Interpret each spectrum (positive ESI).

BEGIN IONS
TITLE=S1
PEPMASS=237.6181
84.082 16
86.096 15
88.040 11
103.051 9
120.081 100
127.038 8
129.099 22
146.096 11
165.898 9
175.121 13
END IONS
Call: No annotation. RT 83 s.

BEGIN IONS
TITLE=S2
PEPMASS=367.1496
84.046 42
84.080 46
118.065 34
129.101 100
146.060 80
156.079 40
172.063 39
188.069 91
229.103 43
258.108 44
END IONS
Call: Composition C17H23N2O7+; not identified further. RT 104 s.

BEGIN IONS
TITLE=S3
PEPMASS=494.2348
96.045 27 C5H6NO+
102.055 42 C4H8NO2+
110.071 26 C5H8N3+
136.074 57
196.141 26
201.122 29 C9H17N2O3+
230.138 100 C11H20NO4+
261.122 29 C14H17N2O3+
293.147 36
323.162 33
END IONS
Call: Ion formula probably C20H36N3O11+. A better scan would help confirm this. Estimated probability 0.69. RT 89 s.

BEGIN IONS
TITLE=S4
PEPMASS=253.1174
84.044 30 C4H6NO+ loss of C8H11NO3
86.096 22 C5H12N+ loss of C7H5NO4
110.072 54
120.080 100 C8H10N+ loss of C4H7NO4
136.088 9
166.062 9
166.086 13 C9H12NO2+ loss of C3H5NO2
176.068 10
195.111 16
227.117 9
END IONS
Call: [M+H]+ of C12H16N2O4; a weak lead is Ser-phe, NC(CO)C(=O)NC(Cc1ccccc1)C(=O)O or something close to it. Estimated probability 0.58. RT 93 s.

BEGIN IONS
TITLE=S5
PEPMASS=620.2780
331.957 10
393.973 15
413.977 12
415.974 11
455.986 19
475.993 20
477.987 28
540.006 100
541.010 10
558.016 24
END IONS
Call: Ion formula probably C25H42N5O13+. A better scan would help confirm this. Some main peaks are unassigned, so the spectrum may be mixed. RT 85 s.

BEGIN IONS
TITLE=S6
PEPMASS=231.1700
84.081 17 C5H10N+ loss of C6H13NO3
84.960 9
85.029 69 C4H5O2+ loss of C7H18N2O
86.096 100 C5H12N+ loss of C6H11NO3
109.074 6
110.070 7
115.021 10
125.069 7
170.029 18
184.042 8
END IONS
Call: Ion C11H23N2O3+, likely [M+H]+ of C11H22N2O3; structure open. Likely class: Carboxylic acids and derivatives. Estimated probability 0.76. RT 86 s.

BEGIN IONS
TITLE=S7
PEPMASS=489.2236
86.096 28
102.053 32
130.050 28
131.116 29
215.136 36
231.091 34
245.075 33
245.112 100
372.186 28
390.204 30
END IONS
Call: By mass alone: 130.050 C5H8NO3+, 86.096 C5H12N+. Often a marker: 86.096 (leucine or isoleucine immonium); isomers are possible. RT 101 s.

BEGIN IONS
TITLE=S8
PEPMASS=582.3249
129.067 12
129.102 100 C6H13N2O+
130.104 15
155.082 12 C7H11N2O2+
187.107 23
215.139 44 C10H19N2O3+
240.135 24 C11H18N3O3+
357.172 24 C10H25N6O8+
454.226 25
582.324 26 precursor
END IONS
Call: Ion C26H44N7O8+, likely [M+H]+ of C26H43N7O8; structure open. Estimated probability 0.79. RT 100 s.
Chance of each structure for C26H43N7O8 [M+H]+: CC(C)C(NC(=O)C1CCCN1C(=O)C(CCCCN)NC(=O)C(CCC(N)=O)NC(=O)C1CCC(=O)N1)C(=O)O (in silico) 14% | not listed 86%

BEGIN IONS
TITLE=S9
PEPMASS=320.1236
84.081 38 C5H10N+
86.096 62 C5H12N+
110.072 28 C5H8N3+
116.070 53 C5H10NO2+
130.068 21
132.081 48 C9H10N+ loss of C6H8N2O5
143.117 28
144.082 48 C10H10N+ loss of C5H8N2O5
159.090 100
175.119 36
END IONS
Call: Ion formula probably C15H18N3O5+. Estimated probability 0.56. RT 92 s.
Chance of each structure for C15H17N3O5 [M+H]+: Tryptophyl-Aspartate, NC(Cc1c[nH]c2ccccc12)C(=O)NC(CC(=O)O)C(=O)O 39% | not listed 61%

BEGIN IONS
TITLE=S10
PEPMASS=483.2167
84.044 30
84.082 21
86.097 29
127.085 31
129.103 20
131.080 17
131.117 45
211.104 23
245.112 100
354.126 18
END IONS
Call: By mass alone: 129.103 C6H13N2O+, 86.097 C5H12N+, 84.044 C4H6NO+. Often a marker: 86.097 (leucine or isoleucine immonium), 84.044 (glutamate or glutamine fragment); isomers are possible. RT 94 s.

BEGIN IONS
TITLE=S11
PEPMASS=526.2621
86.096 18 C5H12N+
110.071 100 C5H8N3+
138.066 12 C6H8N3O+
217.118 12 C9H17N2O4+
227.114 91
341.185 12
341.214 12 C11H29N6O6+ loss of C11H7NO2
391.211 12
437.211 19
526.260 28 precursor
END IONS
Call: [M+H]+ of C22H35N7O8; a weak lead is CC(C)CC(NC(=O)CNC(=O)C(N)CCC(=O)O)C(=O)NC(Cc1cnc[nH]1)C(=O)NC(C)C(=O)O or something close to it. Likely class: Polypeptides. Estimated probability 0.50. RT 83 s.
Chance of each structure for C22H35N7O8 [M+H]+: CC(C)CC(NC(=O)CNC(=O)C(N)CCC(=O)O)C(=O)NC(Cc1cnc[nH]1)C(=O)NC(C)C(=O)O 13% | not listed 87%

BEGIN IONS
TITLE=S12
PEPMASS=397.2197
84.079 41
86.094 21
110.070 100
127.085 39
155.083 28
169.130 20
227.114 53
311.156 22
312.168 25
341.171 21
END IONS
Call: Ion formula probably C17H29N6O5+. RT 86 s.

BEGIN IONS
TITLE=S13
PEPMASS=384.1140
120.082 12 C8H10N+
129.101 22
136.075 49 C6H8N4+•
162.081 11
166.085 13 C7H10N4O+•
192.051 13
215.137 16
234.058 13
252.074 100 C9H10N5O4+ loss of C5H8O4
286.149 9
END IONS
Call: [M+H]+ of C14H17N5O8, probably S-N6-succinyladenosine, O=C(O)CC(Nc1ncnc2c1ncn2C1OC(CO)C(O)C1O)C(=O)O. Likely class: Purine nucleosides. Estimated probability 0.76. RT 100 s.
Chance of each structure for C14H17N5O8 [M+H]+: S-N6-succinyladenosine, O=C(O)CC(Nc1ncnc2c1ncn2C1OC(CO)C(O)C1O)C(=O)O 76% | not listed 24%

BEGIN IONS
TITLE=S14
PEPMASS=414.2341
84.045 48 C4H6NO+
86.097 36 C5H12N+
110.071 45 C5H8N3+
129.102 33 C6H13N2O+
130.051 40 C5H8NO3+
136.076 35 C8H10NO+
147.074 37
155.081 100 C7H11N2O2+
187.108 67 C8H15N2O3+
294.157 43 C13H20N5O3+ loss of C5H12O3
END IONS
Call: Ion formula probably C18H32N5O6+. A better scan would help confirm this. Estimated probability 0.77. RT 98 s.

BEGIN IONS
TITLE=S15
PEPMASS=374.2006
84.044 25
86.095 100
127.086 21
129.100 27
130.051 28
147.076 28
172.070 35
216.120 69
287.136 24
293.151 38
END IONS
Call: By mass alone: 147.076 C5H11N2O3+, 84.044 C4H6NO+. Often a marker: 84.044 (glutamate or glutamine fragment); isomers are possible. RT 96 s.

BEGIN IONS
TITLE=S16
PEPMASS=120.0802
77.038 41 C6H5+ loss of C2H5N
80.980 9
91.053 50
93.069 12
95.052 12
103.053 100 C8H7+ loss of NH3
104.057 10
115.007 14
118.067 13
120.081 15 precursor
END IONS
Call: Composition C8H10N+; not identified further. A better scan would help confirm this. Estimated probability 0.98. RT 103 s.

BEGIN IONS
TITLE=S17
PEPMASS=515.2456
115.086 19 C5H11N2O+
127.084 53
130.066 17
155.080 19 C5H9N5O+•
169.096 30 C6H11N5O+•
186.125 45
244.126 16 C5H18N5O6+
284.130 17
302.134 100 C12H20N3O6+
303.141 21
END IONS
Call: Ion C21H35N6O9+, likely [M+H]+ of C21H34N6O9; structure open. A better scan would help confirm this. Estimated probability 0.82. RT 95 s.
Chance of each structure for C21H34N6O9 [M+H]+: CC(C)C(NC(=O)C(N)CC(N)=O)C(=O)N1CCCC1C(=O)NCC(=O)NC(CCC(=O)O)C(=O)O (in silico) 11% | not listed 89%

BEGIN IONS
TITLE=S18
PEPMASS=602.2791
86.059 35
86.096 59 C5H12N+
147.077 69 C5H11N2O3+
171.077 67 C7H11N2O3+
188.102 51 C7H14N3O3+
284.161 92
317.185 37
343.128 45 C15H21NO8+•
430.228 100
456.211 50
END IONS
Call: Ion C24H40N7O11+, likely [M+H]+ of C24H39N7O11; structure open. A better scan would help confirm this. Estimated probability 0.86. RT 85 s.

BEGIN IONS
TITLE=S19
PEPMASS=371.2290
84.043 62
84.080 100 C5H10N+
86.096 67 C5H12N+
110.070 56
129.066 55 C5H9N2O2+
129.101 42
130.086 72 C6H12NO2+
147.112 68 C6H15N2O2+
155.081 45 C7H11N2O2+
197.129 81 C10H17N2O2+ loss of C7H14N2O3
END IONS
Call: Composition C17H31N4O5+; not identified further. A better scan would help confirm this. Estimated probability 0.93. RT 87 s.

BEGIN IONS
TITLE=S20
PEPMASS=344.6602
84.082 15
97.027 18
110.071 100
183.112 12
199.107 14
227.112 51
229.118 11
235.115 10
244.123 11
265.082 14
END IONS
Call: By mass alone: 110.071 C5H8N3+. Often a marker: 110.071 (histidine immonium); isomers are possible. RT 100 s.

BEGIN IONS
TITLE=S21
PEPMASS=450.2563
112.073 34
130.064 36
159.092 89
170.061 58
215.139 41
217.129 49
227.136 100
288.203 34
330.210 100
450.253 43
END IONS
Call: Precursor loses C6H10O5 to 288.203. RT 100 s.

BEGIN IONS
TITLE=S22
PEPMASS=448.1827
84.080 31 C5H10N+
110.071 26 C5H8N3+
129.103 36 C6H13N2O+
130.065 58 C9H8N+
159.092 81 C10H11N2+
170.060 28 C11H8NO+
217.127 22
227.138 43 C11H19N2O3+
285.089 23 C18H11N3O+•
330.213 100
END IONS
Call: Ion formula probably C20H26N5O7+. Estimated probability 0.55. RT 103 s.
Chance of each structure for C20H25N5O7 [M+H]+: NC(=O)CCC(NC(=O)C(CC(=O)O)NC(=O)C(N)Cc1c[nH]c2ccccc12)C(=O)O 10% | NC(=O)CC(NC(=O)C(CCC(=O)O)NC(=O)C(N)Cc1c[nH]c2ccccc12)C(=O)O 7% | NC(=O)CC(NC(=O)C(Cc1c[nH]c2ccccc12)NC(=O)C(N)CCC(=O)O)C(=O)O 4% | NC(=O)CCC(N)C(=O)NC(CC(=O)O)C(=O)NC(Cc1c[nH]c2ccccc12)C(=O)O 4% | not listed 75%

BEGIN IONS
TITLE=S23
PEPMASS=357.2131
84.044 28 C4H6NO+
84.080 39
86.060 21 C4H8NO+
86.096 88 C5H12N+
129.102 100 C6H13N2O+
147.077 24 C5H11N2O3+
183.149 27 C10H19N2O+ loss of C6H10N2O4
187.107 27 C8H15N2O3+ loss of C8H14N2O2
189.086 39
244.125 20
END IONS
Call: [M+H]+ of C16H28N4O5; a weak lead is Ile-Pro-Gln, CCC(C)C(N)C(=O)N1CCCC1C(=O)NC(CCC(N)=O)C(=O)O or something close to it. A better scan would help confirm this. Estimated probability 0.52. RT 84 s.
Chance of each structure for C16H28N4O5 [M+H]+: Ile-Pro-Gln, CCC(C)C(N)C(=O)N1CCCC1C(=O)NC(CCC(N)=O)C(=O)O 31% | Leu-Pro-Gln, CC(C)CC(N)C(=O)N1CCCC1C(=O)NC(CCC(N)=O)C(=O)O 16% | not listed 53%

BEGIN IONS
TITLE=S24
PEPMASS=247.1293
84.082 17 C5H10N+ loss of C5H9NO5
86.097 100 C5H12N+ loss of C5H7NO5
87.056 15 C3H7N2O+ loss of C7H12O4
113.106 11
116.071 34 C5H10NO2+ loss of C5H9NO3
132.102 35 C6H14NO2+ loss of C4H5NO3
138.092 10 C8H12NO+ loss of C2H7NO4
155.118 14 C8H15N2O+ loss of C2H4O4
166.086 9 C9H12NO2+ loss of CH7NO3
201.121 27
END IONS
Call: Ion C10H19N2O5+, likely [M+H]+ of C10H18N2O5; structure open. Likely class: Carboxylic acids and derivatives. Estimated probability 0.85. RT 87 s.
Chance of each structure for C10H18N2O5 [M+H]+: aspartylleucine, CC(C)CC(NC(=O)C(N)CC(=O)O)C(=O)O 10% | Leu-Asp, CC(C)CC(N)C(=O)NC(CC(=O)O)C(=O)O 5% | beta-Aspartylleucine, CC(C)CC(NC(=O)CC(N)C(=O)O)C(=O)O 4% | not listed 81%

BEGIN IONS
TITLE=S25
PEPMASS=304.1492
84.081 28 C5H10N+
85.049 11
86.096 100 C5H12N+
127.049 12
129.102 22 C6H13N2O+ loss of C6H9NO5
132.103 33 C6H14NO2+ loss of C6H8N2O4
143.119 26 C7H15N2O+ loss of C5H7NO5
145.061 17 C5H9N2O3+ loss of C7H13NO3
184.007 25
185.167 11
END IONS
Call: Composition C12H22N3O6+; not identified further. A better scan would help confirm this. Estimated probability 0.90. RT 104 s.
Chance of each structure for C12H21N3O6 [M+H]+: Asp-Gly-Leu, CC(C)CC(NC(=O)CNC(=O)C(N)CC(=O)O)C(=O)O 10% | Asp-Gly-Ile, CCC(C)C(NC(=O)CNC(=O)C(N)CC(=O)O)C(=O)O 8% | Leu-Gly-Asp, CC(C)CC(N)C(=O)NCC(=O)NC(CC(=O)O)C(=O)O 4% | Gly-Asp-Leu, CC(C)CC(NC(=O)C(CC(=O)O)NC(=O)CN)C(=O)O 4% | CC(C)CC(NC(=O)C(N)CC(=O)NCC(=O)O)C(=O)O (in silico) 3% | not listed 71%

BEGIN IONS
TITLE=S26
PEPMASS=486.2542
84.080 12 C5H10N+
86.095 20
130.047 12
131.117 38 C6H15N2O+
175.124 13 C11H15N2+
197.130 12
245.113 100 C10H17N2O5+
246.119 26
253.149 12 C8H21N4O5+
301.147 14
END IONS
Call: Ion formula probably C21H36N5O8+. A better scan would help confirm this. Estimated probability 0.55. RT 91 s.

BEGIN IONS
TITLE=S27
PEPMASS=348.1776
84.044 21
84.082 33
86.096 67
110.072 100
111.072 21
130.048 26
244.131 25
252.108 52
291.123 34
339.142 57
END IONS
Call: By mass alone: 86.096 C5H12N+, 84.082 C5H10N+, 84.044 C4H6NO+. Often a marker: 86.096 (leucine or isoleucine immonium), 84.082 (lysine or pipecolate immonium), 84.044 (glutamate or glutamine fragment); isomers are possible. RT 94 s.

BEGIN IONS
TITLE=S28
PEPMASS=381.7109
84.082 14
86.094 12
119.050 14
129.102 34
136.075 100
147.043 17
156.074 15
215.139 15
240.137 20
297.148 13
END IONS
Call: By mass alone: 129.102 C6H13N2O+. RT 84 s.

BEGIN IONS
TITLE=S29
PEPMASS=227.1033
84.044 88 C4H6NO+ loss of C6H9NO3
84.079 39
86.095 14 C5H12N+ loss of C5H3NO4
110.071 17
116.070 14 C5H10NO2+ loss of C5H5NO2
120.080 45 C8H10N+ loss of C2H5NO4
125.071 31 C6H9N2O+ loss of C4H6O3
181.096 100 C9H13N2O2+ loss of CH2O2
184.043 16
209.089 13
END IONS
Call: Composition C10H15N2O4+; not identified further. A better scan would help confirm this. Estimated probability 0.94. RT 81 s.

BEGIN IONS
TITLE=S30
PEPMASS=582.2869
110.074 12
136.075 18 C8H10NO+
187.105 16
243.107 13 C8H19O8+
295.131 13 C15H15N6O+
357.180 46 C20H25N2O4+
396.189 24
439.153 12
454.229 100 C20H32N5O7+ loss of C5H8N2O2
455.228 48
END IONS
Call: Ion formula probably C25H40N7O9+. A better scan would help confirm this. Estimated probability 0.73. RT 92 s.
Chance of each structure for C25H39N7O9 [M+H]+: CC(N)C(=O)NCC(=O)N1CCCC1C(=O)N1CC(O)CC1C(=O)NCC(=O)N1CCCC1C(=O)NC(C)C(=O)O (in silico) 10% | not listed 90%

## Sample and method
MS platform: maXis
Preparation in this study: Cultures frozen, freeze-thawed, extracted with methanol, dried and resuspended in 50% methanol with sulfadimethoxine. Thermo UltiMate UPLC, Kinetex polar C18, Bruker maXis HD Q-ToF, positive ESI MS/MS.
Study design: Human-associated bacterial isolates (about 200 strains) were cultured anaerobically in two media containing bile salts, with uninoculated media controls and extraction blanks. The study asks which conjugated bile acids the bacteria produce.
This injection: medium: reinforced clostridial medium with bile salts; run type: medium control; strain: Bifidobacterium longum subsp. longum 2_2B; time: 72 h anaerobic incubation; method: polar C18 reverse phase, positive ESI, maXis Q-ToF; extract: methanol
Study: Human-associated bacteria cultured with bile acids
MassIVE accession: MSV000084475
